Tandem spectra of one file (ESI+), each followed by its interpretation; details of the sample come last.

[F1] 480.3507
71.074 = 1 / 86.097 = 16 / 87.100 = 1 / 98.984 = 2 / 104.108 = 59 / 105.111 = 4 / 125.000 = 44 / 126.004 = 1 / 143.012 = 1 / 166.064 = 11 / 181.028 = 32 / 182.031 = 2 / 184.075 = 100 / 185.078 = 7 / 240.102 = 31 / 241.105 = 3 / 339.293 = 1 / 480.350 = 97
The ion is C24H51NO6P+. RT 433 s.

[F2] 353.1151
80.049 = 6 = C5H6N+ / 85.026 = 3 / 97.011 = 6 = C5H5S+ / 108.043 = 5 = C6H6NO+ / 114.036 = 20 = C5H8NS+ / 120.079 = 35 = C8H10N+ / 121.084 = 3 / 142.031 = 100 = C6H8NOS+ / 143.034 = 7 / 144.027 = 5 = C5H6NO4+ / 160.041 = 19 = C6H10NO2S+ / 166.086 = 9 = C9H12NO2+ / 170.024 = 8 / 178.068 = 3 / 186.089 = 3 / 203.051 = 3 / 204.099 = 3 / 206.062 = 10 = C11H12NOS+ / 219.018 = 2 / 250.103 = 3 / 289.100 = 3 / 353.117 = 2 = C16H21N2O5S+ (precursor)
C16H21N2O5S+; most likely C16H20N2O5S as [M+H]+. No structure assigned. Likely class: Carboxylic acids and derivatives. RT 241 s.

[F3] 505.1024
95.087 = 2 / 110.071 = 2 / 129.105 = 4 / 145.028 = 9 = C9H5O2+ / 147.111 = 2 / 163.039 = 2 / 177.055 = 46 = C10H9O3+ / 178.060 = 6 / 287.056 = 100 = C15H11O6+ / 288.060 = 19 / 289.046 = 2 / 321.102 = 5 / 339.110 = 2 / 345.099 = 2 / 505.099 = 9 = C23H21O13+ (precursor)
Ion formula probably C23H21O13+. This ion alone may not settle the call. RT 268 s.

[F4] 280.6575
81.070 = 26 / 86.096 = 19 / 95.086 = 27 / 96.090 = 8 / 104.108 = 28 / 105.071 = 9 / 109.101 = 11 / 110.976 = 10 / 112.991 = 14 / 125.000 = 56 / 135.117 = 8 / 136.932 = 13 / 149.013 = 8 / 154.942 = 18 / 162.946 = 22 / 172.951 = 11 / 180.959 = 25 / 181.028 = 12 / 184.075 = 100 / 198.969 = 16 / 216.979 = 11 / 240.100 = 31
Likely inorganic or metal-containing ion. A better scan would help confirm this. RT 425 s.

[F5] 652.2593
110.070 = 13 = C5H8N3+ / 120.081 = 14 = C8H10N+ / 129.103 = 41 = C6H13N2O+ / 130.107 = 13 / 145.061 = 81 = C5H9N2O3+ / 179.048 = 32 / 199.112 = 15 = C14H15O+ / 207.067 = 24 / 227.105 = 13 / 283.172 = 49 / 284.175 = 13 / 287.059 = 44 / 308.092 = 24 / 315.145 = 20 / 337.104 = 16 / 361.150 = 14 / 402.179 = 20 / 459.198 = 32 / 505.202 = 37 / 559.214 = 22 / 634.248 = 100 = C30H40N3O10S+ / 635.252 = 30
Ion formula probably C30H42N3O11S+. A better scan would help confirm this. RT 266 s.

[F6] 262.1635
80.048 = 6 = C5H6N+ / 84.044 = 6 = C4H6NO+ / 85.028 = 90 = C4H5O2+ / 86.096 = 37 = C5H12N+ / 87.031 = 8 / 97.010 = 7 / 114.036 = 15 / 114.055 = 7 = C5H8NO2+ / 116.015 = 24 / 128.107 = 7 = C7H14NO+ / 131.057 = 22 / 132.076 = 10 / 132.101 = 25 = C6H14NO2+ / 142.030 = 100 / 143.036 = 8 / 144.100 = 27 = C7H14NO2+ / 145.049 = 21 = C6H9O4+ / 182.119 = 17 = C10H16NO2+ / 200.128 = 52 = C10H18NO3+ / 204.124 = 8 = C9H18NO4+ / 228.125 = 14 = C11H18NO4+ / 262.162 = 47 = C12H24NO5+ (precursor)
Ion formula probably C12H24NO5+. A better scan would help confirm this. RT 26 s.

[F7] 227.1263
79.056 = 12 = C6H7+ / 91.054 = 17 = C7H7+ / 93.069 = 24 / 105.067 = 26 / 107.048 = 19 / 107.085 = 41 = C8H11+ / 109.065 = 12 = C7H9O+ / 117.069 = 16 / 119.083 = 16 / 121.064 = 15 / 121.100 = 13 / 125.060 = 12 = C7H9O2+ / 129.069 = 15 / 131.084 = 70 / 137.095 = 12 / 145.100 = 35 / 147.078 = 11 / 149.094 = 100 / 163.110 = 16 = C9H16NaO+ / 165.090 = 17 / 191.104 = 13 / 209.114 = 18 = C10H18NaO3+
Ion formula probably C10H20NaO4+. The call may need more than this one scan. RT 189 s.

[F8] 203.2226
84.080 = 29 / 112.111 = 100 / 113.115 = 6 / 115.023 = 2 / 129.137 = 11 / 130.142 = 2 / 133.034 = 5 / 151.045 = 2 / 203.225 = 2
Likely Spermine, NCCCNCCCCNCCCN (C10H26N4, [M+H]+). Much of the strong signal is not assigned to this ion. RT 12 s.

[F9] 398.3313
60.083 = 4 / 83.083 = 3 / 85.029 = 78 = C4H5O2+ / 86.030 = 3 / 93.070 = 3 / 97.101 = 3 / 109.101 = 2 / 121.105 = 3 / 135.116 = 4 = C10H15+ / 144.103 = 19 = C7H14NO2+ / 145.105 = 3 / 149.133 = 4 = C11H17+ / 163.151 = 4 / 219.213 = 6 / 237.224 = 8 = C16H29O+ / 255.162 = 3 / 269.179 = 2 / 296.299 = 5 / 297.206 = 2 / 339.256 = 18 = C20H35O4+ / 340.257 = 4 / 398.330 = 100 = C23H44NO4+ (precursor)
Ion formula probably C23H44NO4+. A better scan would help confirm this. RT 418 s.

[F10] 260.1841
84.079 = 1 / 85.028 = 100 = C4H5O2+ / 86.031 = 4 / 117.091 = 1 / 129.077 = 3 / 144.101 = 14 = C7H14NO2+ / 162.112 = 1 / 201.110 = 8 = C10H17O4+ / 202.113 = 1 / 244.093 = 1 / 260.184 = 13 = C13H26NO4+ (precursor)
Ion formula probably C13H26NO4+. RT 213 s.

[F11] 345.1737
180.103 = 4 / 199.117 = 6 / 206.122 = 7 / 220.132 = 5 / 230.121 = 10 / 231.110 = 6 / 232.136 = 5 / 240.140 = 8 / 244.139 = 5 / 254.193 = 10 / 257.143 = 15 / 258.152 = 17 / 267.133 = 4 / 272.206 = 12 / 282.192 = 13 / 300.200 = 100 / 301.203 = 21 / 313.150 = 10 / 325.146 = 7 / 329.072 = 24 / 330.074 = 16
Ion formula probably C20H25O5+. A better scan would help confirm this. Much of the strong signal is not assigned to this ion. RT 318 s.

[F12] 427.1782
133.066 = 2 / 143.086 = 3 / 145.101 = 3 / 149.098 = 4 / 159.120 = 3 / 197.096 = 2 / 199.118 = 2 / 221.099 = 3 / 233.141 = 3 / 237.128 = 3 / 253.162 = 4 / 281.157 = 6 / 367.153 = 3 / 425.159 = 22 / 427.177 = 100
Ion formula probably C22H28NaO7+. A better scan would help confirm this. RT 317 s.

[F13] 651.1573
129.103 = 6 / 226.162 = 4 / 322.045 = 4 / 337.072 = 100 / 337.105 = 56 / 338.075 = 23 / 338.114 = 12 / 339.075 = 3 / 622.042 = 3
Ion formula probably C34H28NaO12+. A better scan would help confirm this. RT 327 s.

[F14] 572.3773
86.097 = 3 / 104.107 = 22 = C5H14NO+ / 105.110 = 1 / 125.000 = 6 = C2H6O4P+ / 184.075 = 100 / 185.078 = 6 / 258.113 = 3 / 389.307 = 2 / 554.365 = 5 = C30H53NO6P+ / 555.372 = 2 / 572.377 = 27 = C30H55NO7P+ (precursor)
Tentatively the lipid LPC 22:4 (C30H54NO7P, [M+H]+). RT 437 s.

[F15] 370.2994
85.028 = 100 = C4H5O2+ / 97.066 = 6 = C6H9O+ / 121.101 = 14 = C9H13+ / 135.115 = 10 = C10H15+ / 144.103 = 21 = C7H14NO2+ / 157.047 = 5 / 191.181 = 11 = C14H23+ / 311.226 = 15 / 370.299 = 78 = C21H40NO4+ (precursor)
Ion formula probably C21H40NO4+. A better scan would help confirm this. RT 385 s.

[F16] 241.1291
84.081 = 20 = C5H10N+ / 95.059 = 9 = C5H7N2+ / 96.068 = 39 / 97.076 = 18 = C5H9N2+ / 107.057 = 5 / 109.075 = 100 = C6H9N2+ / 110.075 = 6 / 124.085 = 14 = C6H10N3+ / 125.070 = 7 = C6H9N2O+ / 126.101 = 46 = C6H12N3+ / 128.106 = 20 = C7H14NO+ / 135.054 = 11 = C7H7N2O+ / 137.044 = 4 = C5H5N4O+ / 144.101 = 8 = C7H14NO2+ / 150.103 = 8 = C8H12N3+ / 153.065 = 49 = C7H9N2O2+ / 168.107 = 13 / 170.091 = 60 = C7H12N3O2+ / 171.093 = 5 / 180.112 = 6 = C9H14N3O+ / 196.096 = 45 / 224.103 = 5 = C10H14N3O3+
Ion formula probably C10H17N4O3+. A better scan would help confirm this. RT 19 s.

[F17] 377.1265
89.039 = 7 = C7H5+ / 117.034 = 7 = C8H5O+ / 139.040 = 12 = C7H7O3+ / 145.028 = 16 = C9H5O2+ / 149.062 = 28 / 163.039 = 18 = C9H7O3+ / 164.045 = 5 / 177.027 = 7 / 177.056 = 100 = C10H9O3+ / 178.059 = 14 / 201.094 = 9
The ion is C19H21O8+. A better scan would help confirm this. RT 270 s.
Possible structures for C19H20O8 [M+H]+ (probability): 0.22 CC=C1C(=O)OC=C(C(=O)OC)C1CC(=O)OCCc1ccc(O)c(O)c1 | 0.78 none of these

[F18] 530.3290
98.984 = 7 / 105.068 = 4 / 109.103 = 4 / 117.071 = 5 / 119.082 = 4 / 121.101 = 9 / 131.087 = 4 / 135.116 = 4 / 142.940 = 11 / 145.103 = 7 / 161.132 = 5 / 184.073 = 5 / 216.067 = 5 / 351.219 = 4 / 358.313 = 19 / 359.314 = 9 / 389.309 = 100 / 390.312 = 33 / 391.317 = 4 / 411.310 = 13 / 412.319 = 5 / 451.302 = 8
The ion is C27H49NO7P+. Much of the strong signal is not assigned to this ion. RT 434 s.

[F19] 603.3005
98.986 = 14 = H4O4P+ / 119.086 = 15 = C9H11+ / 121.101 = 11 = C9H13+ / 131.088 = 10 / 133.103 = 20 = C10H13+ / 135.117 = 13 = C10H15+ / 145.102 = 14 = C11H13+ / 147.118 = 12 = C11H15+ / 155.012 = 100 / 161.133 = 11 = C12H17+ / 171.116 = 13 = C13H15+ / 175.150 = 16 = C13H19+ / 185.135 = 15 / 189.166 = 17 = C14H21+ / 203.182 = 40 = C15H23+ / 245.225 = 11 = C18H29+ / 259.246 = 10 / 269.229 = 39 = C20H29+ / 287.239 = 56 = C20H31O+ / 288.245 = 11 / 317.065 = 12 / 361.275 = 20 = C23H37O3+
Ion formula probably C29H48O11P+. RT 397 s.

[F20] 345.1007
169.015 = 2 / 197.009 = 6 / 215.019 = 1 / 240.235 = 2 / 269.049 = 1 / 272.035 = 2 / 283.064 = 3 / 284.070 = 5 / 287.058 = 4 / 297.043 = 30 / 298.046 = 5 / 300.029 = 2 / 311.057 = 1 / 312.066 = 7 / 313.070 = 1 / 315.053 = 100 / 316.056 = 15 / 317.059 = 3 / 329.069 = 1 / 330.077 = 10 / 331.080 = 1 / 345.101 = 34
The ion is C18H17O7+. Much of the strong signal is not assigned to this ion. RT 341 s.

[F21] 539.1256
110.072 = 5 / 129.104 = 8 / 135.045 = 8 = C8H7O2+ / 137.061 = 4 = C8H9O2+ / 139.040 = 7 = C7H7O3+ / 145.032 = 5 / 161.024 = 7 = C9H5O3+ / 163.040 = 100 = C9H7O3+ / 164.044 = 11 / 177.019 = 5 = C9H5O4+ / 177.056 = 6 = C10H9O3+ / 179.034 = 14 = C9H7O4+ / 181.050 = 6 = C9H9O4+ / 187.044 = 5 = C4H11O8+ / 269.081 = 5 = C16H13O4+ / 295.066 = 13 / 297.081 = 8 / 298.082 = 5 / 323.059 = 60 = C11H15O11+ / 324.062 = 10 / 339.054 = 16 = C11H15O12+ / 341.068 = 24
C27H23O12+; most likely C27H22O12 as [M+H]+. No structure assigned. RT 275 s.
Possible structures for C27H22O12 [M+H]+ (probability): 0.26 Clinopodic acid C, O=C(C=Cc1ccc2c(c1)OC(C(=O)O)C(c1ccc(O)c(O)c1)O2)OC(Cc1ccc(O)c(O)c1)C(=O)O | 0.05 O=C(C=Cc1ccc2c(c1)OC(c1ccc(O)c(O)c1)C(C(=O)O)O2)OC(Cc1ccc(O)c(O)c1)C(=O)O | 0.04 O=C(C=Cc1ccc(OC(=Cc2ccc(O)c(O)c2)C(=O)O)c(O)c1)OC(Cc1ccc(O)cc1O)C(=O)O | 0.04 O=C(O)C=Cc1ccc(O)c2c1C(C(=O)OC(Cc1ccc(O)c(O)c1)C(=O)O)C(c1ccc(O)c(O)c1)O2 | 0.61 none of these

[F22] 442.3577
81.069 = 5 = C6H9+ / 85.029 = 50 = C4H5O2+ / 95.086 = 6 = C7H11+ / 109.102 = 3 = C8H13+ / 137.132 = 8 = C10H17+ / 144.101 = 15 = C7H14NO2+ / 145.049 = 8 = C6H9O4+ / 184.074 = 3 / 186.027 = 5 / 233.094 = 5 / 269.180 = 3 / 442.356 = 100 = C25H48NO5+ (precursor)
Ion formula probably C25H48NO5+. A better scan would help confirm this. RT 414 s.

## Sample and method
Source given for the study: food metagenome
MS platform: maXis
Run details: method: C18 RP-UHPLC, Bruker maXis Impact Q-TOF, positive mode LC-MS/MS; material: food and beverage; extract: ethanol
Title: Global Foodomics dataset 3500
Accession: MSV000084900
